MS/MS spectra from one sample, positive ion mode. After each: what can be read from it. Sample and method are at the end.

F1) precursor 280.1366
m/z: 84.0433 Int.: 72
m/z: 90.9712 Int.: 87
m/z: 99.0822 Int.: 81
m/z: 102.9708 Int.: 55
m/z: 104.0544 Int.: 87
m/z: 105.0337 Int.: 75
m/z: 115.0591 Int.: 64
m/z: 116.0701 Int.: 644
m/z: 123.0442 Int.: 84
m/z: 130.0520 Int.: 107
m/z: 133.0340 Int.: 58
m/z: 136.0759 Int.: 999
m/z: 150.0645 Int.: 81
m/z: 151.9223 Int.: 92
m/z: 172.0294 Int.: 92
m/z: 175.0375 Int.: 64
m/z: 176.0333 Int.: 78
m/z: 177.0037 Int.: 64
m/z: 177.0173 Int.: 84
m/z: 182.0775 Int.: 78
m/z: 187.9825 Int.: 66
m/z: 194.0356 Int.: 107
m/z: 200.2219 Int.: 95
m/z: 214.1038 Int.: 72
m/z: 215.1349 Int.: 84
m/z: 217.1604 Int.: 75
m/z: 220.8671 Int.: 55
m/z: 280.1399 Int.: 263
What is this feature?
Tentative formulas, best first: C15H22NO2S+ (57% of fragment height). If right, neutral C15H21NO2S, [M+H]+. Assuming C15H22NO2S+: main product ions: 217.1604 C15H21O+, 136.0759 C8H10NO+, 123.0442 C7H7O2+, 116.0701 C5H10NO2+, 105.0337 C7H5O+, 84.0433 C4H6NO+. Eluted at 41 s.

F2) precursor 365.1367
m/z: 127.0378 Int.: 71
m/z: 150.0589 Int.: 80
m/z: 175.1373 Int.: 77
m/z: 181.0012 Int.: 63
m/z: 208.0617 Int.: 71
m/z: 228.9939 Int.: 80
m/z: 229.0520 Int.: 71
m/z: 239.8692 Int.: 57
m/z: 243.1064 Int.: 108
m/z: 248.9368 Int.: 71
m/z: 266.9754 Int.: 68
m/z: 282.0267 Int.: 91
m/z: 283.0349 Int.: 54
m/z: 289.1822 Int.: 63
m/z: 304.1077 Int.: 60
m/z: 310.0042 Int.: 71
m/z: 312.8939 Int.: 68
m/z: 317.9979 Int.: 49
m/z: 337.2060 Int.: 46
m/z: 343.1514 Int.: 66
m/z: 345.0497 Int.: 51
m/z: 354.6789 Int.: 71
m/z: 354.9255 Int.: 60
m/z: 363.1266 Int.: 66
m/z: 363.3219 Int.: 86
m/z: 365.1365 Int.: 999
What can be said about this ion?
Best ion formula, uncertain: C20H22NaO5+. Another ion of the same compound would help confirm this. Eluted at 94 s.

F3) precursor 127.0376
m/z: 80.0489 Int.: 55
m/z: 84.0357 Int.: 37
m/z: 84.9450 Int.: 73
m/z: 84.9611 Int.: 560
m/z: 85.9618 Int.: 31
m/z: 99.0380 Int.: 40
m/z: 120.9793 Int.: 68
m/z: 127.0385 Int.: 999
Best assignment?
Reads as inorganic or metal-containing ion. This scan alone may not settle the call. (p = 0.74). Eluted at 98 s.

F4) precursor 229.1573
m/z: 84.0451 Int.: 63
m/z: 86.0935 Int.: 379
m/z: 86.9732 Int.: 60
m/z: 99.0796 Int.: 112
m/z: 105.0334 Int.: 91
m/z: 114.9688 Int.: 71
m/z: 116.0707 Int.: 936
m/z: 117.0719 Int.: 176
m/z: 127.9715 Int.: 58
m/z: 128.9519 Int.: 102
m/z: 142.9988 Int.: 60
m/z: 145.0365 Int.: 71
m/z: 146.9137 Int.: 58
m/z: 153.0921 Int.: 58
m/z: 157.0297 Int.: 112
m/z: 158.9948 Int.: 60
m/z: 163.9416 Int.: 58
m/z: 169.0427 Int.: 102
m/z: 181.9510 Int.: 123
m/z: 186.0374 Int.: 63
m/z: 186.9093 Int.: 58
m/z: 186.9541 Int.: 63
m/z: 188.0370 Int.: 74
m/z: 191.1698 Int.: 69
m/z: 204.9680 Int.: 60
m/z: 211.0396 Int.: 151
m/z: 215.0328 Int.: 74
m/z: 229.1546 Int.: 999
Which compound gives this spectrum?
Low-mass fragments fit 84.0451 C4H6NO+. Eluted at 51 s.

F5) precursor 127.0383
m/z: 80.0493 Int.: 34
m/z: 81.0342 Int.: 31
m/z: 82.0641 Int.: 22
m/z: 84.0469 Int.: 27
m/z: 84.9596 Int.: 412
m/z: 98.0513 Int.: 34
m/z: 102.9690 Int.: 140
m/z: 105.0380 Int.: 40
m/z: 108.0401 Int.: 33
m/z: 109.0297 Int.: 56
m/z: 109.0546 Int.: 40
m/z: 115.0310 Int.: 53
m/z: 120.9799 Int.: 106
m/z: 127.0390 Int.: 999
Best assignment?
Best ion formula, uncertain: C6H7O3+. Eluted at 48 s.

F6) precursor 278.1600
m/z: 87.0275 Int.: 64
m/z: 101.0214 Int.: 49
m/z: 126.0903 Int.: 53 C7H12NO+ loss of C5H12O5
m/z: 128.1167 Int.: 70
m/z: 139.1454 Int.: 59
m/z: 145.0704 Int.: 238
m/z: 150.0287 Int.: 53
m/z: 156.1084 Int.: 48
m/z: 159.1570 Int.: 68
m/z: 186.0786 Int.: 51
m/z: 189.0575 Int.: 48
m/z: 196.1137 Int.: 49
m/z: 198.1399 Int.: 53
m/z: 214.1443 Int.: 220 C11H20NO3+ loss of CH2O2 + H2O
m/z: 221.1107 Int.: 59
m/z: 224.1261 Int.: 77
m/z: 232.1234 Int.: 51
m/z: 232.1590 Int.: 99
m/z: 237.1212 Int.: 59
m/z: 242.1056 Int.: 99
m/z: 242.1418 Int.: 352
m/z: 243.1411 Int.: 114
m/z: 255.9151 Int.: 64
m/z: 260.1503 Int.: 999 C12H22NO5+ loss of H2O
m/z: 261.0977 Int.: 62
m/z: 261.1517 Int.: 132
m/z: 274.8717 Int.: 62
m/z: 278.1615 Int.: 149 C12H24NO6+ precursor
What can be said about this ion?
Ion C12H24NO6+, likely [M+H]+ of C12H23NO6; structure open. This scan alone may not settle the call. (p = 0.92). Eluted at 32 s.

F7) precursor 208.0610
m/z: 107.0831 Int.: 22
m/z: 116.0478 Int.: 22
m/z: 121.0656 Int.: 26
m/z: 122.0307 Int.: 35
m/z: 123.0352 Int.: 28
m/z: 137.9950 Int.: 23
m/z: 141.0240 Int.: 24
m/z: 143.9994 Int.: 24
m/z: 144.0402 Int.: 53
m/z: 148.0382 Int.: 21
m/z: 150.0616 Int.: 41
m/z: 162.0551 Int.: 999 C9H8NO2+ loss of CH2O2
m/z: 163.0593 Int.: 118
m/z: 165.1115 Int.: 29
m/z: 182.9816 Int.: 30
m/z: 184.0037 Int.: 28
m/z: 184.9753 Int.: 41
m/z: 190.0500 Int.: 137 C10H8NO3+ loss of H2O
m/z: 191.0491 Int.: 23
m/z: 195.1170 Int.: 24
m/z: 198.0315 Int.: 24
m/z: 202.9780 Int.: 36
m/z: 203.9467 Int.: 33
Annotation?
Ion C10H10NO4+, likely [M+H]+ of C10H9NO4; structure open. This scan alone may not settle the call. (p = 0.92). Eluted at 87 s.
Possible structures for C10H9NO4 [M+H]+ (probability): 0.15 2-(6-hydroxy-2-oxo-1,3-dihydroindol-3-yl)acetic acid, O=C(O)CC1C(=O)Nc2cc(O)ccc21 | 0.06 2-(5-hydroxy-2-oxo-1,3-dihydroindol-3-yl)acetic acid, O=C(O)CC1C(=O)Nc2ccc(O)cc21 (in silico) | 0.79 not listed

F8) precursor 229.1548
m/z: 86.0951 Int.: 426
m/z: 101.0026 Int.: 30
m/z: 109.0668 Int.: 31
m/z: 116.0698 Int.: 999 C5H10NO2+ loss of C6H11NO
m/z: 120.0573 Int.: 37
m/z: 124.9677 Int.: 52
m/z: 132.0970 Int.: 42
m/z: 144.0413 Int.: 40
m/z: 163.9386 Int.: 75
m/z: 165.1247 Int.: 31
m/z: 175.0527 Int.: 28
m/z: 180.0216 Int.: 30
m/z: 181.0268 Int.: 47
m/z: 181.9519 Int.: 35
m/z: 184.1188 Int.: 61
m/z: 186.9556 Int.: 122
m/z: 187.0344 Int.: 28
m/z: 198.0488 Int.: 40
m/z: 205.0148 Int.: 107
m/z: 205.9860 Int.: 40
m/z: 211.0973 Int.: 40
m/z: 212.9305 Int.: 30
m/z: 218.9468 Int.: 38
m/z: 218.9677 Int.: 66
m/z: 224.0796 Int.: 52
m/z: 229.1562 Int.: 601 C11H21N2O3+ precursor
What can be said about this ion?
Ion C11H21N2O3+, likely [M+H]+ of C11H20N2O3; structure open. This scan alone may not settle the call. (p = 0.77). Eluted at 56 s.
Possible structures for C11H20N2O3 [M+H]+ (probability): 0.06 H-Ile-Pro-OH, CCC(C)C(N)C(=O)N1CCCC1C(=O)O | 0.06 Leucylproline, CC(C)CC(N)C(=O)N1CCCC1C(=O)O | 0.88 not listed

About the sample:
Species: Homo sapiens
Instrument: impact
Time: day 24
Material: feces
Clinical group: healthy
Extract: ethanol-water (9:1)
Method: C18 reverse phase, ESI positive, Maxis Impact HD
Dataset: Malawi Legume Study
MassIVE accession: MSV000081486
